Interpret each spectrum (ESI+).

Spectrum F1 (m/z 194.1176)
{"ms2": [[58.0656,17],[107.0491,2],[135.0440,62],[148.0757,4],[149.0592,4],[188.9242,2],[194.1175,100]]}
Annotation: Tentatively (4-carboxyphenyl)methyl-trimethylazanium, C[N+](C)(C)Cc1ccc(C(=O)O)cc1 (C11H16NO2, [M]+). Observed at 0.6 min.
Possible structures for C11H16NO2 [M]+ (probability): (4-carboxyphenyl)methyl-trimethylazanium, C[N+](C)(C)Cc1ccc(C(=O)O)cc1: 0.57; (3-carboxyphenyl)methyl-trimethylazanium, C[N+](C)(C)Cc1cccc(C(=O)O)c1: 0.06; not listed: 0.37
Peaks: 58.0656 = C3H8N+; 135.0440 = C8H7O2+ (loss of C3H9N); 148.0757 = C9H10NO+ (loss of C2H6O); 149.0592 = C9H9O2+ (loss of C2H7N); 194.1175 = precursor

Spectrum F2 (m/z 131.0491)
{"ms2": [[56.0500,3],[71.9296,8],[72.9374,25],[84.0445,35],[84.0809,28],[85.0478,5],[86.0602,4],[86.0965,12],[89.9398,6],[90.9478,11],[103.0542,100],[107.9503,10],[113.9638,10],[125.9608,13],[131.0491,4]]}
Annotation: Losses from the precursor: CO to 103.0542. Low-mass fragments fit 103.0542 C8H7+, 84.0809 C5H10N+. Formula: undetermined. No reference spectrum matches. Observed at 0.5 min.

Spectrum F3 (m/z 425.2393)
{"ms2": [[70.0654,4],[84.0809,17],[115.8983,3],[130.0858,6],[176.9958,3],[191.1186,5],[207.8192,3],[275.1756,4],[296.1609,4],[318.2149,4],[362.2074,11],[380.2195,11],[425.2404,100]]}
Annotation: Ion C20H33N4O6+, likely [M+H]+ of C20H32N4O6; structure open. Likely class: Carboxylic acids and derivatives. Observed at 0.5 min.
Peaks: 70.0654 = C4H8N+; 84.0809 = C5H10N+; 130.0858 = C6H12NO2+; 191.1186 = C11H15N2O+; 275.1756 = C16H23N2O2+; 296.1609 = C14H22N3O4+; 362.2074 = C19H28N3O4+ (loss of CH5NO2); 380.2195 = C19H30N3O5+ (loss of CH3NO); 425.2404 = precursor

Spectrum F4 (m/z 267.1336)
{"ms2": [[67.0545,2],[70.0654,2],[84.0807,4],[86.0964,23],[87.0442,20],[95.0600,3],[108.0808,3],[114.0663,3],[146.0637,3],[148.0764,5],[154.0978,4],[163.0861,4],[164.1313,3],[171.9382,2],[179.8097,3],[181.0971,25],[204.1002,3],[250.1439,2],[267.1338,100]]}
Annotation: Best ion formula, uncertain: C13H19N2O4+. A better scan would help confirm this. Observed at 0.5 min.
Peaks: 67.0545 = C5H7+; 70.0654 = C4H8N+; 84.0807 = C5H10N+; 86.0964 = C5H12N+; 87.0442 = C4H7O2+; 95.0600 = C5H7N2+; 108.0808 = C7H10N+; 148.0764 = C9H10NO+; 163.0861 = C9H11N2O+; 164.1313 = C10H16N2+•; 181.0971 = C9H13N2O2+ (loss of C4H6O2); 267.1338 = precursor

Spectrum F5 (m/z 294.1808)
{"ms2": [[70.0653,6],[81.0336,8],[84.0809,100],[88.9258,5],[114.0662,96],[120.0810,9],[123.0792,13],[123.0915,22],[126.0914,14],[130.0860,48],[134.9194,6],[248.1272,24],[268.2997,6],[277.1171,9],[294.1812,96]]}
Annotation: Ion C15H24N3O3+, likely [M+H]+ of C15H23N3O3; structure open. Likely class: Carboxylic acids and derivatives. A better scan would help confirm this. Observed at 0.5 min.
Possible structures for C15H23N3O3 [M+H]+ (probability): Lysylphenylalanine, NCCCCC(N)C(=O)NC(Cc1ccccc1)C(=O)O: 0.46; phenylalanyllysine, NCCCCC(NC(=O)C(N)Cc1ccccc1)C(=O)O: 0.05; not listed: 0.49
Peaks: 70.0653 = C4H8N+; 81.0336 = C5H5O+; 84.0809 = C5H10N+; 114.0662 = C4H8N3O+; 120.0810 = C8H10N+; 123.0792 = C6H9N3+•; 123.0915 = C7H11N2+; 126.0914 = C7H12NO+; 130.0860 = C6H12NO2+; 248.1272 = C14H18NO3+ (loss of CH6N2); 294.1812 = precursor

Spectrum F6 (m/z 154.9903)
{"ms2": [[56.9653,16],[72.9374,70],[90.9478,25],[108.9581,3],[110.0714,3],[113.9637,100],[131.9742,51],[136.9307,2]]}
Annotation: Likely inorganic or metal-containing ion. Observed at 0.8 min.

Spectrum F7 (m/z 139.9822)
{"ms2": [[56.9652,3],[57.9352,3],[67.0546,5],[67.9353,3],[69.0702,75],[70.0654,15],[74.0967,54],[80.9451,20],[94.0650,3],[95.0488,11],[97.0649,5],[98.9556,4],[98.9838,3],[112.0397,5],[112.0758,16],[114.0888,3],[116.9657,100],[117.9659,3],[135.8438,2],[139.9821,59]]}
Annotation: Likely inorganic or metal-containing ion. A better scan would help confirm this. Observed at 0.7 min.

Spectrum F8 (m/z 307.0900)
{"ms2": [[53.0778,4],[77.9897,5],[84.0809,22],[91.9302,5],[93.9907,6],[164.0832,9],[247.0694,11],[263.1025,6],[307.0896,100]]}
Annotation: Best ion formula, uncertain: C12H16N2NaO6+. A better scan would help confirm this. Observed at 0.6 min.
Peaks: 84.0809 = C5H10N+; 93.9907 = C2HNNaO2+; 164.0832 = C10H12O2+•; 247.0694 = C10H12N2NaO4+ (loss of C2H4O2); 307.0896 = precursor

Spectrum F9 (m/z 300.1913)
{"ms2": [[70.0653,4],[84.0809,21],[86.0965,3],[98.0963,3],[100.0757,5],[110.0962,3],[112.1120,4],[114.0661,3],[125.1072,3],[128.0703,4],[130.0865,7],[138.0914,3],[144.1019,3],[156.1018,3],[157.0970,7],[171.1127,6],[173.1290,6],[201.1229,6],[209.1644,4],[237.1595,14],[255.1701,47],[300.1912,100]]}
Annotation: Best ion formula, uncertain: C14H26N3O4+. A better scan would help confirm this. Observed at 0.5 min.
Peaks: 70.0653 = C4H8N+; 84.0809 = C5H10N+; 86.0965 = C5H12N+; 98.0963 = C6H12N+; 100.0757 = C5H10NO+; 110.0962 = C7H12N+; 112.1120 = C7H14N+; 114.0661 = C4H8N3O+; 125.1072 = C7H13N2+; 128.0703 = C6H10NO2+; 130.0865 = C6H12NO2+; 138.0914 = C8H12NO+; 144.1019 = C7H14NO2+; 156.1018 = C8H14NO2+; 157.0970 = C7H13N2O2+; 171.1127 = C8H15N2O2+; 173.1290 = C8H17N2O2+; 201.1229 = C9H17N2O3+ (loss of C5H9NO); 209.1644 = C12H21N2O+ (loss of C2H5NO3); 237.1595 = C13H21N2O2+ (loss of CH5NO2); 255.1701 = C13H23N2O3+ (loss of CH3NO); 300.1912 = precursor

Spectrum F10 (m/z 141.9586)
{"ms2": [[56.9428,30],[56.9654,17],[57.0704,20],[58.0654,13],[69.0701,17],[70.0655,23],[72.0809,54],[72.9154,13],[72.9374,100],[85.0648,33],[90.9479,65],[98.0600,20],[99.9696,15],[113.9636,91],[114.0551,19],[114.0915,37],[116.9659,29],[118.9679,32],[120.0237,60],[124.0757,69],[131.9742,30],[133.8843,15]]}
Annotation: Reads as iron adduct ion (FeC3H4NO2+). Observed at 0.6 min.

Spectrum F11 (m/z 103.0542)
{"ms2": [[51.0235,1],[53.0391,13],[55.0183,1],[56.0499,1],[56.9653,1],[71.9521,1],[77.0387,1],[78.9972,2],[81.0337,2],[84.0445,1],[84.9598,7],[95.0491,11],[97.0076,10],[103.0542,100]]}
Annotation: Composition C8H7+; not identified further. A better scan would help confirm this. Observed at 0.5 min.

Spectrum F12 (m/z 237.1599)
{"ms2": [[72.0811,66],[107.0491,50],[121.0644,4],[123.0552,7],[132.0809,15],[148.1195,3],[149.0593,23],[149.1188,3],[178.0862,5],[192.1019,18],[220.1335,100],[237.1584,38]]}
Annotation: Tentatively N-(4-aminobutyl)-3-(4-hydroxyphenyl)propanimidic acid, NCCCCNC(=O)CCc1ccc(O)cc1 (C13H20N2O2, [M+H]+). Observed at 0.6 min.
Possible structures for C13H20N2O2 [M+H]+ (probability): N-(4-aminobutyl)-3-(4-hydroxyphenyl)propanimidic acid, NCCCCNC(=O)CCc1ccc(O)cc1: 0.61; N-(4-aminobutyl)-3-(2-hydroxyphenyl)propanamide, NCCCCNC(=O)CCc1ccccc1O: 0.04; not listed: 0.35
Peaks: 72.0811 = C4H10N+; 107.0491 = C7H7O+; 121.0644 = C8H9O+; 123.0552 = C6H7N2O+; 132.0809 = C9H10N+; 149.0593 = C9H9O2+ (loss of C4H12N2); 178.0862 = C10H12NO2+ (loss of C3H9N); 192.1019 = C11H14NO2+ (loss of C2H7N); 220.1335 = C13H18NO2+ (loss of NH3); 237.1584 = precursor

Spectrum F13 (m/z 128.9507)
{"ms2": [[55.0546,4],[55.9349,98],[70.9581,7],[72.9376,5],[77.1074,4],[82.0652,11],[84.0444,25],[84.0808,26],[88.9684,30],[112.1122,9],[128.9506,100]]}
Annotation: Likely inorganic or metal-containing ion. Observed at 0.7 min.

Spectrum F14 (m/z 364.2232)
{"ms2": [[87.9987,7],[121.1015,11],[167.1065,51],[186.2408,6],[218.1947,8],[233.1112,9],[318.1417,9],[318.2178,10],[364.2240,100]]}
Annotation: Best ion formula, uncertain: C19H30N3O4+. A better scan would help confirm this. Observed at 0.6 min.
Peaks: 121.1015 = C9H13+; 167.1065 = C10H15O2+; 318.2178 = C18H28N3O2+ (loss of CH2O2); 364.2240 = precursor

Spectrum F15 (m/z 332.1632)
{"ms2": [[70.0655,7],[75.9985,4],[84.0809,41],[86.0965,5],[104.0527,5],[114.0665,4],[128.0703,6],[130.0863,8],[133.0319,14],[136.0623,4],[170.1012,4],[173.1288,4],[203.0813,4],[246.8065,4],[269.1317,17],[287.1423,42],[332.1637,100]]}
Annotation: Best ion formula, uncertain: C14H26N3O4S+. Observed at 0.5 min.
Peaks: 70.0655 = C4H8N+; 84.0809 = C5H10N+; 86.0965 = C5H12N+; 104.0527 = C4H10NS+; 114.0665 = C4H8N3O+; 128.0703 = C6H10NO2+; 130.0863 = C6H12NO2+; 133.0319 = C5H9O2S+; 173.1288 = C8H17N2O2+; 203.0813 = C11H11N2O2+; 269.1317 = C13H21N2O2S+ (loss of CH5NO2); 287.1423 = C13H23N2O3S+ (loss of CH3NO); 332.1637 = precursor

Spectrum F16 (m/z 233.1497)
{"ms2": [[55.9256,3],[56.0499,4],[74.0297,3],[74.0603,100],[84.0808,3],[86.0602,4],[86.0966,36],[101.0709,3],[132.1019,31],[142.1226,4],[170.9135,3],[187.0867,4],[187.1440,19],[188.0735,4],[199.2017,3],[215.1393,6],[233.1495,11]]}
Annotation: Ion C10H21N2O4+, likely [M+H]+ of C10H20N2O4; structure open. Likely class: Carboxylic acids and derivatives. Observed at 0.5 min.
Possible structures for C10H20N2O4 [M+H]+ (probability): Threonylleucine, CC(C)CC(NC(=O)C(N)C(C)O)C(=O)O: 0.30; Thr-Ile, CCC(C)C(NC(=O)C(N)C(C)O)C(=O)O: 0.10; not listed: 0.60
Peaks: 74.0603 = C3H8NO+; 86.0602 = C4H8NO+; 86.0966 = C5H12N+; 132.1019 = C6H14NO2+; 187.1440 = C9H19N2O2+ (loss of CH2O2); 215.1393 = C10H19N2O3+ (loss of H2O); 233.1495 = precursor

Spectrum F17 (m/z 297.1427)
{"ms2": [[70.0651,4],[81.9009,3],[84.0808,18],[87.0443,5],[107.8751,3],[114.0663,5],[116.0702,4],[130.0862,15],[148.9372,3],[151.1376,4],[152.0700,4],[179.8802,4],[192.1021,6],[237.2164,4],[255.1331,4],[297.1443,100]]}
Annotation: Ion C14H21N2O5+, likely [M+H]+ of C14H20N2O5; structure open. Likely class: Carboxylic acids and derivatives. A better scan would help confirm this. Observed at 0.5 min.
Peaks: 70.0651 = C4H8N+; 84.0808 = C5H10N+; 87.0443 = C4H7O2+; 116.0702 = C5H10NO2+; 130.0862 = C6H12NO2+; 152.0700 = C8H10NO2+; 192.1021 = C11H14NO2+; 255.1331 = C12H19N2O4+ (loss of C2H2O); 297.1443 = precursor

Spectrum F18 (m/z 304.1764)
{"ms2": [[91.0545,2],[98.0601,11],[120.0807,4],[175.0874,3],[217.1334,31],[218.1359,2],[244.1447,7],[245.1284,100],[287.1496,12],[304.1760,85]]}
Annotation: [M+H]+ of C15H21N5O2; probably N=C(N)NCCCC1NC(=O)C(Cc2ccccc2)NC1=O or a near isomer. Likely class: Carboxylic acids and derivatives. Observed at 0.7 min.
Possible structures for C15H21N5O2 [M+H]+ (probability): N=C(N)NCCCC1NC(=O)C(Cc2ccccc2)NC1=O: 0.75; not listed: 0.25
Peaks: 98.0601 = C5H8NO+; 217.1334 = C13H17N2O+ (loss of C2H5N3O); 244.1447 = C14H18N3O+ (loss of CH4N2O); 245.1284 = C14H17N2O2+ (loss of CH5N3); 287.1496 = C15H19N4O2+ (loss of NH3); 304.1760 = precursor

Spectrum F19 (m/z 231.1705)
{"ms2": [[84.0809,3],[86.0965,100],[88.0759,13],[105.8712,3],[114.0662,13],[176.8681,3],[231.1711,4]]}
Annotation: Best ion formula, uncertain: C11H23N2O3+. Likely class: Carboxylic acids and derivatives. Observed at 0.6 min.
Peaks: 86.0965 = C5H12N+; 88.0759 = C4H10NO+; 231.1711 = precursor

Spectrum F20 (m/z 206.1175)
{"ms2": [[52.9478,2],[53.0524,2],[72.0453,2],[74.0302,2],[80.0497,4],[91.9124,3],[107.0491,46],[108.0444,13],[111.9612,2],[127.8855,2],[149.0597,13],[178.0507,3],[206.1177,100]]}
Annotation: Ion C12H16NO2+, likely [M+H]+ of C12H15NO2; structure open. Observed at 0.6 min.
Possible structures for C12H15NO2 [M+H]+ (probability): N-cyclopropyl-3-(4-hydroxyphenyl)propanamide, O=C(CCc1ccc(O)cc1)NC1CC1: 0.46; not listed: 0.54
Peaks: 72.0453 = C3H6NO+; 80.0497 = C5H6N+; 107.0491 = C7H7O+ (loss of C5H9NO); 108.0444 = C6H6NO+ (loss of C6H10O); 149.0597 = C9H9O2+ (loss of C3H7N); 206.1177 = precursor

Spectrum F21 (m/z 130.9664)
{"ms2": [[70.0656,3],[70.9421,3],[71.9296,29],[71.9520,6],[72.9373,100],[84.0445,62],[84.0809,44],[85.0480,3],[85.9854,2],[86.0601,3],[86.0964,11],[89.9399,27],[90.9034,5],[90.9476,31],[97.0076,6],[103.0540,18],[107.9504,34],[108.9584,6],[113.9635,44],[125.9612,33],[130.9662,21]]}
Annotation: Reads as iron adduct ion (FeC2H5NO2+). Observed at 0.6 min.

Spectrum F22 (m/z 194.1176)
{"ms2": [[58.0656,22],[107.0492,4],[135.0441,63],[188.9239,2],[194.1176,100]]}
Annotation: Tentatively (4-carboxyphenyl)methyl-trimethylazanium, C[N+](C)(C)Cc1ccc(C(=O)O)cc1 (C11H16NO2, [M]+). Observed at 1.1 min.
Possible structures for C11H16NO2 [M]+ (probability): (4-carboxyphenyl)methyl-trimethylazanium, C[N+](C)(C)Cc1ccc(C(=O)O)cc1: 0.58; (3-carboxyphenyl)methyl-trimethylazanium, C[N+](C)(C)Cc1cccc(C(=O)O)c1: 0.06; not listed: 0.36
Peaks: 58.0656 = C3H8N+; 107.0492 = C7H7O+ (loss of C4H9NO); 135.0441 = C8H7O2+ (loss of C3H9N); 194.1176 = precursor

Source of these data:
Organism: Mus musculus
MS platform: Q Exactive
Preparation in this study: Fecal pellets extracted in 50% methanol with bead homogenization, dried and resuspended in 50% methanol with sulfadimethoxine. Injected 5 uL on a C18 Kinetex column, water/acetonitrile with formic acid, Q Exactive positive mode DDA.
Sample: material: feces; time: day -1; treatment: heat-killed Mycobacterium vaccae immunization (vs vehicle); method: C18 reverse phase, positive mode, Q Exactive; latitude and longitude as deposited: 40.10 N, 107.25 W; strain: C57BL/6N; social defeat: SHC; setting: normal light:dark cycle
Project: ONR Primary - Stool
